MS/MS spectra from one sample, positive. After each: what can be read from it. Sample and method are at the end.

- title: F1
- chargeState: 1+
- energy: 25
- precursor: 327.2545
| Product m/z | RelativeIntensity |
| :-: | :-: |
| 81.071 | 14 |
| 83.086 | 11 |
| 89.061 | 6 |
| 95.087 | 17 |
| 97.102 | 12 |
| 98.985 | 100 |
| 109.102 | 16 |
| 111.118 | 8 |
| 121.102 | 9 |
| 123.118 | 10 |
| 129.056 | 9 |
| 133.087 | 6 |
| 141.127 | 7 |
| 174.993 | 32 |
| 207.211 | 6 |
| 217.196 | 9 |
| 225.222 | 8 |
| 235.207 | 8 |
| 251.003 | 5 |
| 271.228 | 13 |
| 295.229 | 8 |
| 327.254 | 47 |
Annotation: Ion formula C19H35O4+; adduct and structure open. A better scan would help confirm this. The spectrum may be mixed. RT = 23.7 min

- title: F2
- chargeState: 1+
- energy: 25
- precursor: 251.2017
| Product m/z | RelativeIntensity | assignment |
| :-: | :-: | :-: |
| 81.071 | 31 | C6H9+ |
| 93.071 | 15 | C7H9+ |
| 95.050 | 10 | C6H7O+ |
| 95.086 | 32 | C7H11+ |
| 98.985 | 99 |  |
| 109.066 | 10 | C7H9O+ |
| 109.102 | 27 | C8H13+ |
| 113.096 | 15 | C7H13O+ |
| 121.102 | 21 | C9H13+ |
| 123.117 | 15 | C9H15+ |
| 125.097 | 10 | C8H13O+ |
| 133.102 | 13 | C10H13+ |
| 135.082 | 17 | C9H11O+ |
| 135.117 | 21 | C10H15+ |
| 147.118 | 11 | C11H15+ |
| 149.097 | 13 | C10H13O+ |
| 149.134 | 15 | C11H17+ |
| 163.113 | 12 | C11H15O+ |
| 174.992 | 13 |  |
| 215.180 | 26 |  |
| 233.191 | 36 |  |
| 251.201 | 100 | C16H27O2+ precursor |
Annotation: Ion formula C16H27O2+; adduct and structure open. Estimated probability 1.00. RT = 23.7 min

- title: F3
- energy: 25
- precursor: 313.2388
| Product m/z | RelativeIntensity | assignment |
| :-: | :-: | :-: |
| 81.071 | 52 | C6H9+ |
| 83.086 | 38 | C6H11+ |
| 85.102 | 21 | C6H13+ |
| 90.977 | 35 |  |
| 95.086 | 55 | C7H11+ |
| 97.102 | 45 | C7H13+ |
| 109.102 | 52 | C8H13+ |
| 111.117 | 30 | C8H15+ |
| 121.102 | 22 | C9H13+ |
| 123.117 | 30 | C9H15+ |
| 133.102 | 19 | C10H13+ |
| 164.921 | 24 |  |
| 182.903 | 38 |  |
| 217.197 | 30 | C16H25+ |
| 235.207 | 29 | C16H27O+ |
| 248.902 | 24 |  |
| 249.221 | 23 |  |
| 253.216 | 19 |  |
| 266.912 | 23 |  |
| 271.227 | 100 |  |
| 277.217 | 57 |  |
| 295.227 | 83 |  |
Annotation: Best ion formula, uncertain: C18H33O4+. Estimated probability 0.84. The spectrum may be mixed. RT = 23.4 min

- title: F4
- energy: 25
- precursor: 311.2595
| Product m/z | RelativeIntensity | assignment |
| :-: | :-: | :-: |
| 81.071 | 47 | C6H9+ |
| 83.086 | 16 | C6H11+ |
| 93.071 | 24 | C7H9+ |
| 95.087 | 50 | C7H11+ |
| 97.102 | 17 | C7H13+ |
| 107.086 | 20 | C8H11+ |
| 109.102 | 36 | C8H13+ |
| 121.102 | 29 | C9H13+ |
| 123.081 | 15 | C8H11O+ |
| 123.118 | 19 | C9H15+ |
| 125.097 | 21 | C8H13O+ |
| 135.118 | 22 | C10H15+ |
| 141.128 | 22 | C9H17O+ |
| 149.097 | 15 | C10H13O+ |
| 159.119 | 17 | C12H15+ |
| 164.921 | 72 |  |
| 247.208 | 20 | C17H27O+ |
| 265.217 | 18 |  |
| 275.201 | 96 |  |
| 279.232 | 37 |  |
| 293.212 | 100 |  |
| 311.259 | 33 | C19H35O3+ precursor |
Annotation: Ion formula C19H35O3+; adduct and structure open. A better scan would help confirm this. Estimated probability 0.98. The spectrum may be mixed. RT = 23.7 min

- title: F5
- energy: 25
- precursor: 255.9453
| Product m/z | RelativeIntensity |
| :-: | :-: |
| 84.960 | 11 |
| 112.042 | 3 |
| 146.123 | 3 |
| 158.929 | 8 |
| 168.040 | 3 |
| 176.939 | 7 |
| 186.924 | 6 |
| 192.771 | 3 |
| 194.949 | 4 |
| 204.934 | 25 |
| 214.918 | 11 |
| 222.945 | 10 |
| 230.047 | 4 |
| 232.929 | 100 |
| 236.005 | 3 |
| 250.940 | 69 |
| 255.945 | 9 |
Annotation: Reads as inorganic or metal-containing ion. Estimated probability 0.80. RT = 23.7 min

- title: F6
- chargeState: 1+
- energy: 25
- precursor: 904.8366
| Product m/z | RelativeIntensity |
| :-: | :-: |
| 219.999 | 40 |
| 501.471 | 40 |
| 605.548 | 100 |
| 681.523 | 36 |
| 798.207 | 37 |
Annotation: Best ion formula, uncertain: C57H110NO6+. RT = 23.7 min

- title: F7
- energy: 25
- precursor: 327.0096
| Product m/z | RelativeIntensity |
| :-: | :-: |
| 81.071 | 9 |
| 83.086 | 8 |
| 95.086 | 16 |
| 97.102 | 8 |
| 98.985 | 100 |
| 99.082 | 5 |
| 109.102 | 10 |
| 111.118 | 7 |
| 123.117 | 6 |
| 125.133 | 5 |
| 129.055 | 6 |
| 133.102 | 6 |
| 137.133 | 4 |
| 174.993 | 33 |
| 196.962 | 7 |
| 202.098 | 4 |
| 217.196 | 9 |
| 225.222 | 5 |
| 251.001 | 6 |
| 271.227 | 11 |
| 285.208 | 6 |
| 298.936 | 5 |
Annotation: Ion formula C9H19Cl3O4P+; adduct and structure open. The spectrum may be mixed. RT = 23.6 min

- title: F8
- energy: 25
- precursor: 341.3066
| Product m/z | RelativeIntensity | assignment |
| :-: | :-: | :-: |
| 80.949 | 48 |  |
| 81.071 | 33 | C6H9+ |
| 83.087 | 42 | C6H11+ |
| 90.977 | 23 |  |
| 95.086 | 43 | C7H11+ |
| 97.102 | 46 | C7H13+ |
| 109.102 | 29 | C8H13+ |
| 111.118 | 27 | C8H15+ |
| 121.102 | 12 | C9H13+ |
| 123.118 | 23 | C9H15+ |
| 137.133 | 15 | C10H17+ |
| 141.128 | 24 | C9H17O+ |
| 149.133 | 14 | C11H17+ |
| 155.144 | 22 | C10H19O+ |
| 179.146 | 12 |  |
| 231.208 | 12 |  |
| 235.242 | 13 |  |
| 245.228 | 35 | C18H29+ |
| 263.239 | 43 | C18H31O+ |
| 281.248 | 31 |  |
| 299.259 | 100 |  |
| 341.310 | 52 | C21H41O3+ precursor |
Annotation: C21H41O3+; most likely C21H40O3 as [M+H]+. No structure assigned. Estimated probability 0.81. RT = 23.7 min

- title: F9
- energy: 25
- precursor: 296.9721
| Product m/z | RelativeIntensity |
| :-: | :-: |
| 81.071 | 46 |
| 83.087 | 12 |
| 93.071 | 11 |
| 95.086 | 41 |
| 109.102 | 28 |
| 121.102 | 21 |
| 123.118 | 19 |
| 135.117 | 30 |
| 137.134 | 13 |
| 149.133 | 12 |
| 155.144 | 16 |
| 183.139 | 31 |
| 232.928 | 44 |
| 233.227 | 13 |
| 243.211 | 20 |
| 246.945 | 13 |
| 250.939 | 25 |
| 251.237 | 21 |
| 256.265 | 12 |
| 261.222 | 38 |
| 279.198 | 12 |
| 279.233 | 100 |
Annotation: Fragments with one fitting formula: 95.086 C7H11+, 93.071 C7H9+, 83.087 C6H11+, 81.071 C6H9+. The spectrum may be mixed. RT = 23.7 min

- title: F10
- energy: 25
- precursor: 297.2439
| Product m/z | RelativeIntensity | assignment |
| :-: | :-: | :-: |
| 81.071 | 31 | C6H9+ |
| 83.086 | 15 | C6H11+ |
| 93.071 | 11 | C7H9+ |
| 95.087 | 32 | C7H11+ |
| 97.102 | 10 | C7H13+ |
| 107.087 | 11 | C8H11+ |
| 109.102 | 26 | C8H13+ |
| 121.102 | 25 | C9H13+ |
| 123.118 | 13 | C9H15+ |
| 135.118 | 18 | C10H15+ |
| 137.133 | 14 | C10H17+ |
| 141.128 | 16 | C9H17O+ |
| 155.143 | 12 | C10H19O+ |
| 173.134 | 10 |  |
| 183.139 | 19 | C11H19O2+ |
| 232.930 | 31 |  |
| 233.227 | 14 |  |
| 243.213 | 17 | C18H27+ |
| 250.940 | 18 |  |
| 261.221 | 30 |  |
| 279.232 | 100 |  |
| 297.243 | 15 | C18H33O3+ precursor |
Annotation: Ion formula C18H33O3+; adduct and structure open. Estimated probability 1.00. RT = 23.7 min

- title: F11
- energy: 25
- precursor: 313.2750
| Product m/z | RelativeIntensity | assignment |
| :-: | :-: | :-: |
| 81.071 | 22 | C6H9+ |
| 83.086 | 18 | C6H11+ |
| 85.102 | 13 | C6H13+ |
| 90.977 | 20 |  |
| 95.087 | 30 | C7H11+ |
| 97.102 | 19 | C7H13+ |
| 109.102 | 24 | C8H13+ |
| 111.118 | 11 | C8H15+ |
| 121.102 | 10 | C9H13+ |
| 123.117 | 17 | C9H15+ |
| 133.102 | 9 | C10H13+ |
| 147.118 | 11 | C11H15+ |
| 151.149 | 9 | C11H19+ |
| 164.922 | 8 |  |
| 182.903 | 13 |  |
| 248.901 | 9 |  |
| 249.223 | 9 | C17H29O+ |
| 253.219 | 10 |  |
| 271.227 | 39 |  |
| 277.216 | 22 |  |
| 295.228 | 30 |  |
| 313.275 | 100 | C19H37O3+ precursor |
Annotation: Ion formula C19H37O3+; adduct and structure open. May be an in-source fragment. Estimated probability 0.99. RT = 23.6 min

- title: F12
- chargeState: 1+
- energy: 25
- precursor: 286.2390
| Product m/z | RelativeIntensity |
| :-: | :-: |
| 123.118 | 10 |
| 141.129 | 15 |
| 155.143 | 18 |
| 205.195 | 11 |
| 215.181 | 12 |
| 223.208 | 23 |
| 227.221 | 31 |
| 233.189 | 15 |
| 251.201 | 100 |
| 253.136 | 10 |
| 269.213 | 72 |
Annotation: C16H32NO3+; most likely C16H28O3 as [M+NH4]+. No structure assigned. RT = 23.6 min

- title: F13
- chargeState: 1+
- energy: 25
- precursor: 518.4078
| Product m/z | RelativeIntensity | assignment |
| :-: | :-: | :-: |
| 85.052 | 16 |  |
| 183.147 | 17 |  |
| 189.115 | 19 | C9H17O4+ |
| 227.129 | 60 | C12H19O4+ |
| 245.140 | 40 | C12H21O5+ |
| 261.773 | 22 |  |
| 313.275 | 62 |  |
| 341.271 | 28 | C20H37O4+ |
| 483.371 | 100 | C28H51O6+ |
Annotation: Best ion formula, uncertain: C28H56NO7+. RT = 23.6 min

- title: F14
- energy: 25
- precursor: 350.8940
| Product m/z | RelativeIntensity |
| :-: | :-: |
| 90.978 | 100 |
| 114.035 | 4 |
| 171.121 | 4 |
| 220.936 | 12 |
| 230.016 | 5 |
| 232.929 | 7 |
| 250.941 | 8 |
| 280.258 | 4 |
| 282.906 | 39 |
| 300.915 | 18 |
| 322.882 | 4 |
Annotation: Reads as inorganic or metal-containing ion. Estimated probability 0.80. RT = 23.5 min

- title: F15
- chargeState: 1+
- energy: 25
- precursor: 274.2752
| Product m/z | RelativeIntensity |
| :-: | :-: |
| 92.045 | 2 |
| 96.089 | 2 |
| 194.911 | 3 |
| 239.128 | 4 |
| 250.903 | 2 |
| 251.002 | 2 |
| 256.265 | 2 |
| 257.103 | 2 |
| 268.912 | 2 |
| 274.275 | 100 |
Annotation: Best ion formula, uncertain: C16H36NO2+. The spectrum may be mixed. RT = 23.4 min

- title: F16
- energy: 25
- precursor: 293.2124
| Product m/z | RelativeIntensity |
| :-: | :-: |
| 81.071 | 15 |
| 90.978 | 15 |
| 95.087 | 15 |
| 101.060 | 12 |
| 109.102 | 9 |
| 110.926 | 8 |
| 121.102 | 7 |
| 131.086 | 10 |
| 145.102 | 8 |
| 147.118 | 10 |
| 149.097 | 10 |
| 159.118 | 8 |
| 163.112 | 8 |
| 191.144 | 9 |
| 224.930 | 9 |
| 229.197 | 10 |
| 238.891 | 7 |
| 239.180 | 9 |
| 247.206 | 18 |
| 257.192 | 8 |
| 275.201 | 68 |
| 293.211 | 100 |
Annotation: Mass differences fit 2 H2O to 257.192, CH2O2 + H2O to 229.197. Fragments with one fitting formula: 159.118 C12H15+, 149.097 C10H13O+, 147.118 C11H15+, 145.102 C11H13+, 131.086 C10H11+, 121.102 C9H13+, 109.102 C8H13+, 101.060 C5H9O2+, 95.087 C7H11+, 81.071 C6H9+. RT = 23.6 min

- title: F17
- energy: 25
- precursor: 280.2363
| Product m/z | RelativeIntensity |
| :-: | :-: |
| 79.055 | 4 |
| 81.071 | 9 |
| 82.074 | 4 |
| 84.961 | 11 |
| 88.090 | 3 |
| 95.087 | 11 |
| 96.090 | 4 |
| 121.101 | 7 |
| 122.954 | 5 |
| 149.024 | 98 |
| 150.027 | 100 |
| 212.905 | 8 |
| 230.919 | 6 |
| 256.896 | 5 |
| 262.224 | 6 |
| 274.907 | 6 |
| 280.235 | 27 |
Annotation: Ion formula C18H31O2+; adduct and structure open. What was isolated is the M+1 isotope of that ion. The spectrum may be mixed. RT = 23.5 min

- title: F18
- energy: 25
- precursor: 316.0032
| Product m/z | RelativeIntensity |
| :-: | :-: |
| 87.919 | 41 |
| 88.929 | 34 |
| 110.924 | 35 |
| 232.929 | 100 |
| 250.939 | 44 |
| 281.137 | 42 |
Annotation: Reads as inorganic or metal-containing ion. A better scan would help confirm this. Estimated probability 0.78. The spectrum may be mixed. RT = 23.5 min

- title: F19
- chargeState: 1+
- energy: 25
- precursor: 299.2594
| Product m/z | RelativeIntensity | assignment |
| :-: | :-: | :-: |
| 81.071 | 80 | C6H9+ |
| 83.086 | 79 | C6H11+ |
| 95.086 | 89 | C7H11+ |
| 97.102 | 100 | C7H13+ |
| 107.086 | 32 | C8H11+ |
| 109.102 | 82 | C8H13+ |
| 111.118 | 57 | C8H15+ |
| 121.102 | 37 | C9H13+ |
| 123.118 | 42 | C9H15+ |
| 133.102 | 31 | C10H13+ |
| 141.128 | 47 | C9H17O+ |
| 147.118 | 36 | C11H15+ |
| 149.133 | 35 | C11H17+ |
| 151.113 | 32 | C10H15O+ |
| 155.144 | 44 | C10H19O+ |
| 161.133 | 37 | C12H17+ |
| 165.128 | 32 |  |
| 175.149 | 36 |  |
| 245.227 | 83 |  |
| 253.254 | 36 | C17H33O+ |
| 263.237 | 65 |  |
| 299.260 | 42 | C18H35O3+ precursor |
Annotation: C18H35O3+; most likely C18H34O3 as [M+H]+. No structure assigned. Estimated probability 0.79. RT = 23.8 min.
Structure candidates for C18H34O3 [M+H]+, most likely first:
- FA 18:1+1O, CCCCCCCCC1OC1CCCCCCCC(=O)O: 0.15
- 10-Oxooctadecanoic acid, CCCCCCCCC(=O)CCCCCCCCC(=O)O: 0.05
- 12-Oxooctadecanoic acid, CCCCCCC(=O)CCCCCCCCCCC(=O)O: 0.04
- something else: 0.76

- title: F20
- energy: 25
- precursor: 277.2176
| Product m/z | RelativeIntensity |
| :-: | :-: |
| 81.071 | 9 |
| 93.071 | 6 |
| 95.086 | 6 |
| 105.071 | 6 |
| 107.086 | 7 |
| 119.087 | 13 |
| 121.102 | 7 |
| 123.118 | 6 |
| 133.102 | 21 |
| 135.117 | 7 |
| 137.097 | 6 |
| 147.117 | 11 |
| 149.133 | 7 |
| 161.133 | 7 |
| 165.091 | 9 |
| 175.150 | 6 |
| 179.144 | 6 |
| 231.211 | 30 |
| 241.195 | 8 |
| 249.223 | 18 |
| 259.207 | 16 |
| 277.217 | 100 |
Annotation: Mass differences fit H2O to 259.207, CO to 249.223. Fragments with one fitting formula: 133.102 C10H13+, 123.118 C9H15+, 121.102 C9H13+, 119.087 C9H11+, 107.086 C8H11+, 105.071 C8H9+, 95.086 C7H11+, 93.071 C7H9+, 81.071 C6H9+. RT = 23.6 min

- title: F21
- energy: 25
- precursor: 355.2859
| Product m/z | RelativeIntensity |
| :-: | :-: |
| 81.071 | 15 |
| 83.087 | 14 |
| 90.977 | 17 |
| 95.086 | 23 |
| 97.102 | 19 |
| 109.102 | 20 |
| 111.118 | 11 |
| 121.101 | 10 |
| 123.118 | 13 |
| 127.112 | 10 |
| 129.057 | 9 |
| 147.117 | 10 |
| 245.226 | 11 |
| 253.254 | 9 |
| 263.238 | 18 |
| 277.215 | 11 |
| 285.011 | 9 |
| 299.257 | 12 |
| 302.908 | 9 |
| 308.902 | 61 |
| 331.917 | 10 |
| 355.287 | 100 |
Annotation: Ion formula C21H39O4+; adduct and structure open. RT = 23.6 min

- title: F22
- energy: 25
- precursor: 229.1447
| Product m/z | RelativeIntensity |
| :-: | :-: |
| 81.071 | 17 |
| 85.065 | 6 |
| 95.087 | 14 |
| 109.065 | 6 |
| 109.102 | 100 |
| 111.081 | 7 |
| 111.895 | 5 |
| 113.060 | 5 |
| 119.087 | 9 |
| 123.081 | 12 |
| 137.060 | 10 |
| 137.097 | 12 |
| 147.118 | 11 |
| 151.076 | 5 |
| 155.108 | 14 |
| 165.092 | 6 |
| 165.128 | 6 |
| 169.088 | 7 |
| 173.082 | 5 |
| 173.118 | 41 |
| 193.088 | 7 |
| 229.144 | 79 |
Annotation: Ranked ion formulas (unconfirmed): C12H21O4+ (score 0.84, explains 88%). The first would be C12H20O4 as [M+H]+. If C12H21O4+: assigned ions: 173.118 C9H17O3+, 173.082 C8H13O4+, 169.088 C9H13O3+, 165.128 C11H17O+, 165.092 C10H13O2+, 155.108 C9H15O2+, 151.076 C9H11O2+, 147.118 C11H15+, 137.097 C9H13O+, 123.081 C8H11O+, 119.087 C9H11+, 113.060 C6H9O2+, 111.081 C7H11O+, 109.102 C8H13+, 109.065 C7H9O+, 95.087 C7H11+, 85.065 C5H9O+, 81.071 C6H9+. RT = 23.7 min

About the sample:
Source: Mus musculus
Instrument: Thermo Q Exactive Plus Orbitrap
Study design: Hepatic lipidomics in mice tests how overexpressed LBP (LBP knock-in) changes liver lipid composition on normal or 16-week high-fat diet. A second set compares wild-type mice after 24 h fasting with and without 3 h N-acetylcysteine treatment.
Sample: material: liver; treatment: high-fat diet; time: 16 weeks; method: positive mode, reversed phase C18; genotype: wild type
Title: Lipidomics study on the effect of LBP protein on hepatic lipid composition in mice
